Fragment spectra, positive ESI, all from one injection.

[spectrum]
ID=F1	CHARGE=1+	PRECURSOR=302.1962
m/z 72.0805 I 31.0 <C4H10N+>
m/z 81.0696 I 20.6 <C6H9+>
m/z 86.0961 I 35.5 <C5H12N+>
m/z 102.0910 I 100.0 <C5H12NO+>
m/z 123.1166 I 34.2 <C9H15+>
m/z 127.0754 I 17.7 <C7H11O2+>
m/z 138.0546 I 18.2 <C7H8NO2+>
m/z 181.1051 I 18.4
m/z 185.1646 I 19.8
m/z 210.0757 I 17.7
m/z 228.1231 I 33.0 <C11H18NO4+>
m/z 242.1384 I 22.0 <C12H20NO4+>
m/z 284.1485 I 18.1
m/z 302.1946 I 72.3 <C15H28NO5+ (precursor)>
C15H28NO5+; most likely C15H27NO5 as [M+H]+. No structure assigned. RT = 2.1 min

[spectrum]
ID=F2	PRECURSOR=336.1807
m/z 97.0282 I 2.1 <C5H5O2+>
m/z 101.0594 I 2.7 <C5H9O2+>
m/z 140.0703 I 1.9 <C7H10NO2+>
m/z 176.0915 I 9.7 <C7H14NO4+>
m/z 290.1018 I 2.6
m/z 290.1387 I 1.9 <C16H20NO4+>
m/z 291.1338 I 2.2
m/z 318.0976 I 3.5
m/z 318.1336 I 3.0
m/z 318.1487 I 2.8
m/z 318.1709 I 2.9
m/z 319.0927 I 1.8
m/z 319.1290 I 3.6
m/z 336.1805 I 100.0 <C18H26NO5+ (precursor)>
C18H26NO5+; most likely C18H25NO5 as [M+H]+. No structure assigned. This scan alone may not settle the call. RT = 2.1 min

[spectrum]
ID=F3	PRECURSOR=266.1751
m/z 111.0437 I 4.9 <C6H7O2+>
m/z 124.0753 I 5.2 <C7H10NO+>
m/z 127.0386 I 6.3 <C6H7O3+>
m/z 176.1065 I 2.1 <C11H14NO+>
m/z 202.0857 I 2.2
m/z 206.1170 I 1.8 <C12H16NO2+>
m/z 220.0961 I 3.3
m/z 220.1327 I 3.0 <C13H18NO2+>
m/z 234.1118 I 2.3
m/z 248.0910 I 6.9
m/z 248.1274 I 5.5
m/z 248.1640 I 3.1 <C15H22NO2+>
m/z 249.1227 I 2.0
m/z 266.1743 I 100.0 <C15H24NO3+ (precursor)>
Best ion formula, uncertain: C15H24NO3+. RT = 2.2 min

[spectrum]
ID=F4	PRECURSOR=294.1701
m/z 101.0592 I 3.2 <C5H9O2+>
m/z 120.0802 I 2.0 <C8H10N+>
m/z 206.1171 I 1.5 <C12H16NO2+>
m/z 220.1325 I 1.7 <C13H18NO2+>
m/z 230.1534 I 1.4 <C15H20NO+>
m/z 234.1117 I 1.6 <C13H16NO3+>
m/z 248.0910 I 2.2
m/z 248.1271 I 1.4 <C14H18NO3+>
m/z 249.1223 I 1.5
m/z 276.0857 I 3.7
m/z 276.1220 I 3.6
m/z 276.1587 I 4.1 <C16H22NO3+>
m/z 277.1173 I 1.7
m/z 294.1692 I 100.0 <C16H24NO4+ (precursor)>
Best ion formula, uncertain: C16H24NO4+. RT = 2.2 min

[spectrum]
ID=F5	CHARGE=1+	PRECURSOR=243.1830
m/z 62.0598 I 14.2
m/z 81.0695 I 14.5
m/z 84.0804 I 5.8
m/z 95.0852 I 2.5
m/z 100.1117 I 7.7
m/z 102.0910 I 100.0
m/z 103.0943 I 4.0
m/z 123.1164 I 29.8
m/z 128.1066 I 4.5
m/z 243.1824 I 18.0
Small ions: 123.1164 C9H15+, 102.0910 C5H12NO+, 100.1117 C6H14N+, 84.0804 C5H10N+, 81.0695 C6H9+, 62.0598 C2H8NO+. RT = 2.2 min

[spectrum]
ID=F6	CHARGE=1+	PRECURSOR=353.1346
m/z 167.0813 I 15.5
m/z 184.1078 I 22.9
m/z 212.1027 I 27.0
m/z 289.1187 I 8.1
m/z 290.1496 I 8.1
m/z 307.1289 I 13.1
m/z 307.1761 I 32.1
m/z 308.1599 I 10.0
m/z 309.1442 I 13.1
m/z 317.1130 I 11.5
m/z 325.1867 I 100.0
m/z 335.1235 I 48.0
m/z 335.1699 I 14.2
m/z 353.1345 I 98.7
Best ion formula, uncertain: C16H21N2O7+. This scan alone may not settle the call. RT = 2.2 min

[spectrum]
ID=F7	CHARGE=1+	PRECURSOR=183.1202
m/z 67.0540 I 10.2 <C5H7+>
m/z 69.0696 I 6.1 <C5H9+>
m/z 79.0539 I 6.1 <C6H7+>
m/z 81.0696 I 22.5 <C6H9+>
m/z 87.0260 I 60.4 <C4H7S+>
m/z 93.0696 I 23.7 <C7H9+>
m/z 95.0852 I 8.9 <C7H11+>
m/z 101.0417 I 19.9 <C5H9S+>
m/z 107.0853 I 5.4 <C8H11+>
m/z 113.0416 I 6.1 <C6H9S+>
m/z 113.9634 I 16.3
m/z 127.0574 I 95.6 <C7H11S+>
m/z 165.1384 I 11.6
m/z 183.1199 I 100.0 <C11H19S+ (precursor)>
Best ion formula, uncertain: C11H19S+. RT = 2.2 min

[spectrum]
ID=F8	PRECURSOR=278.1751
m/z 190.0855 I 3.6 <C11H12NO2+>
m/z 204.1012 I 3.5 <C12H14NO2+>
m/z 214.0856 I 1.8
m/z 218.1167 I 3.4 <C13H16NO2+>
m/z 232.0959 I 5.3
m/z 232.1324 I 4.5 <C14H18NO2+>
m/z 234.1480 I 2.6 <C14H20NO2+>
m/z 242.1164 I 1.8
m/z 250.1065 I 1.9
m/z 260.0909 I 4.0
m/z 260.1272 I 7.4
m/z 260.1636 I 4.9 <C16H22NO2+>
m/z 261.1225 I 1.8
m/z 278.1742 I 100.0 <C16H24NO3+ (precursor)>
Best ion formula, uncertain: C16H24NO3+. RT = 2.3 min

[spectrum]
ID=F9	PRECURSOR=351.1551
m/z 277.1186 I 2.6 <C14H17N2O4+>
m/z 289.1182 I 2.5 <C15H17N2O4+>
m/z 289.1548 I 2.7 <C16H21N2O3+>
m/z 291.0977 I 8.1 <C14H15N2O5+>
m/z 291.1343 I 2.8 <C15H19N2O4+>
m/z 305.1130 I 5.8 <C15H17N2O5+>
m/z 305.1503 I 3.4
m/z 315.0971 I 2.6
m/z 315.1336 I 3.8 <C17H19N2O4+>
m/z 319.1287 I 3.1 <C16H19N2O5+>
m/z 333.1079 I 14.4
m/z 333.1445 I 15.2 <C17H21N2O5+>
m/z 334.0919 I 2.8
m/z 351.1556 I 100.0 <C17H23N2O6+ (precursor)>
C17H23N2O6+; most likely C17H22N2O6 as [M+H]+. No structure assigned. RT = 2.3 min

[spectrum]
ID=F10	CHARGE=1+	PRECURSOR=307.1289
m/z 147.0915 I 16.3 <C9H11N2+>
m/z 228.0652 I 14.4 <C13H10NO3+>
m/z 245.1284 I 17.1 <C14H17N2O2+>
m/z 246.0761 I 17.5 <C13H12NO4+>
m/z 247.1441 I 22.6
m/z 249.1235 I 20.6 <C13H17N2O3+>
m/z 263.1033 I 14.6
m/z 263.1393 I 18.5 <C14H19N2O3+>
m/z 273.1234 I 23.9
m/z 274.0707 I 16.7
m/z 291.0977 I 90.2 <C14H15N2O5+>
m/z 291.1339 I 100.0
m/z 292.0812 I 28.7
m/z 292.1181 I 13.3
Best ion formula, uncertain: C15H19N2O5+. This scan alone may not settle the call. RT = 2.3 min

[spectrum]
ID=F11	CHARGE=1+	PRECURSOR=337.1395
m/z 122.0711 I 3.2
m/z 273.1235 I 4.0 <C15H17N2O3+>
m/z 274.1076 I 3.3 <C15H16NO4+>
m/z 275.1394 I 4.5 <C15H19N2O3+>
m/z 277.1186 I 5.6 <C14H17N2O4+>
m/z 291.1343 I 7.2 <C15H19N2O4+>
m/z 293.1499 I 3.8 <C15H21N2O4+>
m/z 301.1186 I 3.7 <C16H17N2O4+>
m/z 305.1134 I 5.4 <C15H17N2O5+>
m/z 319.0930 I 6.5
m/z 319.1292 I 28.0 <C16H19N2O5+>
m/z 319.1666 I 4.8
m/z 320.1134 I 5.3
m/z 337.1402 I 100.0 <C16H21N2O6+ (precursor)>
Best ion formula, uncertain: C16H21N2O6+. RT = 2.4 min

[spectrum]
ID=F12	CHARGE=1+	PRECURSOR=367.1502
m/z 303.0859 I 4.3 <C16H15O6+>
m/z 303.1341 I 6.7 <C16H19N2O4+>
m/z 304.1177 I 4.8 <C16H18NO5+>
m/z 305.1497 I 4.9 <C16H21N2O4+>
m/z 307.1288 I 4.4 <C15H19N2O5+>
m/z 321.1095 I 5.1
m/z 321.1445 I 9.0 <C16H21N2O5+>
m/z 331.1290 I 7.4 <C17H19N2O5+>
m/z 335.1237 I 6.0 <C16H19N2O6+>
m/z 349.1021 I 17.0
m/z 349.1395 I 31.2 <C17H21N2O6+>
m/z 349.1779 I 5.1
m/z 350.1240 I 6.4
m/z 367.1507 I 100.0 <C17H23N2O7+ (precursor)>
Best ion formula, uncertain: C17H23N2O7+. RT = 2.4 min

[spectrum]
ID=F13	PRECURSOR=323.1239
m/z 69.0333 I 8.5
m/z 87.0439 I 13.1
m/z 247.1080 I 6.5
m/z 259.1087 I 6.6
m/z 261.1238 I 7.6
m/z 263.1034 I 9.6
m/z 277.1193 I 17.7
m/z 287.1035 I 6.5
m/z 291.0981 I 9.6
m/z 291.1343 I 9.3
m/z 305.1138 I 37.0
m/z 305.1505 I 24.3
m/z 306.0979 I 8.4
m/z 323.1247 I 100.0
Composition C15H19N2O6+; not identified further. RT = 2.6 min

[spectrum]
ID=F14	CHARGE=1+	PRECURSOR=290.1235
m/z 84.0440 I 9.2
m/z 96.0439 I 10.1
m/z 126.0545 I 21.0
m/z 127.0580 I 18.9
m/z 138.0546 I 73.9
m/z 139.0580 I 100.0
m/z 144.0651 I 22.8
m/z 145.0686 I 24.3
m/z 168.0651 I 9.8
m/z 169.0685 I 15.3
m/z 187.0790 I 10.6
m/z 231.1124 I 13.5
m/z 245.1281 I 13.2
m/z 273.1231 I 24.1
Best ion formula, uncertain: C12H20NO7+. Much of the strong signal is not assigned to this ion. RT = 2.6 min

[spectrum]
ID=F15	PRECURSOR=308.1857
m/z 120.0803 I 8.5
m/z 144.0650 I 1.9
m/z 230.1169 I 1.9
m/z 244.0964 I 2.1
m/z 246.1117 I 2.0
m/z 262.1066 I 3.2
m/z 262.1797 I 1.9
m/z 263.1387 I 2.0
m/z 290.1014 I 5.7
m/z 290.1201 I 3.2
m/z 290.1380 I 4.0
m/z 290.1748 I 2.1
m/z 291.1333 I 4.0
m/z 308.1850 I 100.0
Best ion formula, uncertain: C17H26NO4+. RT = 2.6 min

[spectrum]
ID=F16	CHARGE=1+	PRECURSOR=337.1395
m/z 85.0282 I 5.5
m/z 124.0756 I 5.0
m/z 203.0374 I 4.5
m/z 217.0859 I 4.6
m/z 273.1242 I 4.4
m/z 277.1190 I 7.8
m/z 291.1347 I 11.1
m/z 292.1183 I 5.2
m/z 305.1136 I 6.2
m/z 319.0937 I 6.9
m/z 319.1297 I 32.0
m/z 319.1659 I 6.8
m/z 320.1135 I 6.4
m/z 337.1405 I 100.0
Best ion formula, uncertain: C16H21N2O6+. RT = 2.6 min

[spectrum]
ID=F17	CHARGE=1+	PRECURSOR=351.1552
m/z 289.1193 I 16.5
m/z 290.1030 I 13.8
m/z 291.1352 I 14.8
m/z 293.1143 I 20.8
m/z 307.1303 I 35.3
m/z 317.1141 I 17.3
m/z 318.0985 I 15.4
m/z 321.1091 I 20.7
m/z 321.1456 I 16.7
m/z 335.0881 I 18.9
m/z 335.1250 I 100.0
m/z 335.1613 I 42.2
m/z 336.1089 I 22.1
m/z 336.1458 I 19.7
Composition C17H23N2O6+; not identified further. This scan alone may not settle the call. RT = 2.6 min

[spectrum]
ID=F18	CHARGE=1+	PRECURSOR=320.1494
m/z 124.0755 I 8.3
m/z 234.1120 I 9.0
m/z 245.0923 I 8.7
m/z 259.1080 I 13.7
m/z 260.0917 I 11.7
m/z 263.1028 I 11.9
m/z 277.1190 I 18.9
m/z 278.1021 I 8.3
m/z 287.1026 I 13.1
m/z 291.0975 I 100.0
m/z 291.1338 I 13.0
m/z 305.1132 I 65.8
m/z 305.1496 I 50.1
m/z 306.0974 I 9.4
Composition C17H22NO5+; not identified further. This scan alone may not settle the call. Much of the strong signal is not assigned to this ion. RT = 2.7 min

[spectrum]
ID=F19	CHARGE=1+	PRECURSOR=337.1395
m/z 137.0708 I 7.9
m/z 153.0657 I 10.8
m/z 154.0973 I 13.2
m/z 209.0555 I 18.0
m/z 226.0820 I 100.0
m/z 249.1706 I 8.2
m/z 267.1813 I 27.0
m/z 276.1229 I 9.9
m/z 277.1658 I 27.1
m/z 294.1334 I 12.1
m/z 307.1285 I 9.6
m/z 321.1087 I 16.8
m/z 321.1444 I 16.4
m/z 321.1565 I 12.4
Best ion formula, uncertain: C16H21N2O6+. This scan alone may not settle the call. RT = 2.7 min

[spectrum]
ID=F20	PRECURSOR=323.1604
m/z 245.1284 I 4.7 <C14H17N2O2+>
m/z 261.1234 I 4.0 <C14H17N2O3+>
m/z 263.1030 I 4.4 <C13H15N2O4+>
m/z 273.0866 I 4.9
m/z 273.1232 I 22.5 <C15H17N2O3+>
m/z 277.1188 I 7.0
m/z 277.1552 I 4.0
m/z 278.1021 I 4.4 <C14H16NO5+>
m/z 291.0973 I 5.3
m/z 291.1338 I 9.9 <C15H19N2O4+>
m/z 305.1131 I 24.9
m/z 305.1496 I 24.8 <C16H21N2O4+>
m/z 306.0970 I 6.0
m/z 323.1604 I 100.0 <C16H23N2O5+ (precursor)>
Best ion formula, uncertain: C16H23N2O5+. RT = 2.8 min

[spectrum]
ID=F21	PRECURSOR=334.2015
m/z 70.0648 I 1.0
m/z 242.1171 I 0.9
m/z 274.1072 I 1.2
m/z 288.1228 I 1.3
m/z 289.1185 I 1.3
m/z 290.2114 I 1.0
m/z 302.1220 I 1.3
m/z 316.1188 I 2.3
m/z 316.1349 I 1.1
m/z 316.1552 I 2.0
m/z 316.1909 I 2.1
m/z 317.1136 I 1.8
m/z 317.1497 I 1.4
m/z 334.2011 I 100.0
Best ion formula, uncertain: C19H28NO4+. RT = 2.8 min

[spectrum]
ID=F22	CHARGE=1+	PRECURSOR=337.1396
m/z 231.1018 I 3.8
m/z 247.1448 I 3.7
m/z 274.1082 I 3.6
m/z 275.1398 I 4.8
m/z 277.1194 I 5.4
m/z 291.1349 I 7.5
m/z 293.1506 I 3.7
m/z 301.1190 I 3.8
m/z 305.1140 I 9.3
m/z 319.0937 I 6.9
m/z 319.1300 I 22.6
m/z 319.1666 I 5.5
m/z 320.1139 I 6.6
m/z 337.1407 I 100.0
Composition C16H21N2O6+; not identified further. This scan alone may not settle the call. RT = 2.8 min

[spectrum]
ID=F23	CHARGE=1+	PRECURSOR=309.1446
m/z 74.0234 I 97.3 <C2H4NO2+>
m/z 95.0853 I 42.0 <C7H11+>
m/z 175.1115 I 54.9 <C12H15O+>
m/z 203.1065 I 69.7 <C13H15O2+>
m/z 220.0966 I 40.2 <C12H14NO3+>
m/z 220.1330 I 42.1 <C13H18NO2+>
m/z 248.0914 I 40.6 <C13H14NO4+>
m/z 248.1281 I 51.3 <C14H18NO3+>
m/z 266.1021 I 44.4 <C13H16NO5+>
m/z 266.1385 I 100.0 <C14H20NO4+>
m/z 276.1232 I 41.2
m/z 294.0969 I 88.8
m/z 294.1335 I 93.7
m/z 294.1701 I 40.5
Composition C15H21N2O5+; not identified further. This scan alone may not settle the call. RT = 2.9 min

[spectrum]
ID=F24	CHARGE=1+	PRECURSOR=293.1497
m/z 84.0443 I 24.9 <C4H6NO+>
m/z 120.0807 I 100.0 <C8H10N+>
m/z 130.0499 I 7.9 <C5H8NO3+>
m/z 131.0491 I 5.3 <C9H7O+>
m/z 134.0811 I 8.0 <C5H12NO3+>
m/z 136.0618 I 35.6
m/z 136.0757 I 32.0 <C8H10NO+>
m/z 162.0410 I 16.8
m/z 166.0862 I 50.5 <C9H12NO2+>
m/z 186.0913 I 9.0 <C12H12NO+>
m/z 232.0966 I 9.0 <C13H14NO3+>
m/z 277.1185 I 7.8 <C14H17N2O4+>
m/z 277.1547 I 6.9
m/z 278.1022 I 9.6
Best ion formula, uncertain: C15H21N2O4+. RT = 2.9 min

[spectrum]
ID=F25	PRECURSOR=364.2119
m/z 70.0647 I 0.8 <C4H8N+>
m/z 124.1117 I 3.3 <C8H14N+>
m/z 194.1169 I 1.4 <C11H16NO2+>
m/z 300.1230 I 0.9
m/z 314.1747 I 1.9 <C19H24NO3+>
m/z 318.1337 I 1.0
m/z 332.1314 I 3.4
m/z 332.1852 I 15.0 <C19H26NO4+>
m/z 346.0918 I 0.8
m/z 346.1292 I 1.8
m/z 346.1664 I 0.9
m/z 346.2011 I 1.7 <C20H28NO4+>
m/z 347.1232 I 2.0
m/z 364.2116 I 100.0 <C20H30NO5+ (precursor)>
C20H30NO5+; most likely C20H29NO5 as [M+H]+. No structure assigned. RT = 2.9 min

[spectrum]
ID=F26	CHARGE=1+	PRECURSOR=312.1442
m/z 152.0699 I 18.5 <C8H10NO2+>
m/z 198.0751 I 16.8 <C9H12NO4+>
m/z 206.0804 I 12.3 <C11H12NO3+>
m/z 220.0958 I 15.0 <C12H14NO3+>
m/z 248.0904 I 18.2 <C13H14NO4+>
m/z 248.1269 I 24.8 <C14H18NO3+>
m/z 252.1219 I 14.7 <C13H18NO4+>
m/z 266.1011 I 20.6 <C13H16NO5+>
m/z 266.1372 I 23.8 <C14H20NO4+>
m/z 276.1218 I 14.8 <C15H18NO4+>
m/z 294.0958 I 45.5
m/z 294.1323 I 35.3 <C15H20NO5+>
m/z 294.1689 I 20.0
m/z 312.1423 I 100.0 <C15H22NO6+ (precursor)>
C15H22NO6+; most likely C15H21NO6 as [M+H]+. No structure assigned. RT = 3.0 min.
Candidates for C15H21NO6 [M+H]+, with the chance of each: 39% Domoic acid, CC(=CC=CC(C)C(=O)O)C1CNC(C(=O)O)C1CC(=O)O | 61% something else

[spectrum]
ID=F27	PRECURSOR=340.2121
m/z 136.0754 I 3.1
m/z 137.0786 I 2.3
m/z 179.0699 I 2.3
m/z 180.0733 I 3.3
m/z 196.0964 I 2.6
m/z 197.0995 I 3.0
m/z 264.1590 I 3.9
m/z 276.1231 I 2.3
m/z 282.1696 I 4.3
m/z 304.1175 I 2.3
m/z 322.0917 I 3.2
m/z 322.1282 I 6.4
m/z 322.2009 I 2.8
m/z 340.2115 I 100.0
Neutral losses: H2O to 322.2009. Small ions: 136.0754 C8H10NO+. RT = 3.0 min

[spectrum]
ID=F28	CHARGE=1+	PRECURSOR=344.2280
m/z 89.0594 I 100.0 <C4H9O2+ (piece *CCOCCO)>
m/z 90.0628 I 39.9
m/z 125.0596 I 5.6 <C7H9O2+>
m/z 133.0856 I 64.3 <C6H13O3+ (piece *CCOCCOCCO)>
m/z 134.0890 I 40.3
m/z 167.0698 I 8.1 <C9H11O3+>
m/z 177.1117 I 14.0 <C8H17O4+ (piece *CCOCCOCCOCCO)>
m/z 178.1151 I 16.5
m/z 239.1061 I 5.6
m/z 240.1517 I 4.8
m/z 281.1169 I 5.5
m/z 299.1277 I 7.9
m/z 327.1325 I 5.6
m/z 328.2044 I 67.8
[M+NH4]+ of C14H30O8, probably heptaethylene glycol, OCCOCCOCCOCCOCCOCCOCCO. RT = 3.0 min.
Candidates for C14H30O8 [M+NH4]+, with the chance of each: 80% heptaethylene glycol, OCCOCCOCCOCCOCCOCCOCCO | 20% something else

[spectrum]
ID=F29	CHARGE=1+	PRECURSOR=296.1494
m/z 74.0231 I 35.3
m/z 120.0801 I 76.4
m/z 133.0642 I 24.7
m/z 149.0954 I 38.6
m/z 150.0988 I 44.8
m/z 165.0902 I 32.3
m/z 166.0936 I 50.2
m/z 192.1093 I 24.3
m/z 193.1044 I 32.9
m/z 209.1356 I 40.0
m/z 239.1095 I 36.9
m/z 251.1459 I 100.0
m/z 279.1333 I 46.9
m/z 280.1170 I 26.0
Composition C15H22NO5+; not identified further. This scan alone may not settle the call. Much of the strong signal is not assigned to this ion. RT = 3.0 min

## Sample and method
Mass spectrometer: Orbitrap Fusion Lumos
Sample: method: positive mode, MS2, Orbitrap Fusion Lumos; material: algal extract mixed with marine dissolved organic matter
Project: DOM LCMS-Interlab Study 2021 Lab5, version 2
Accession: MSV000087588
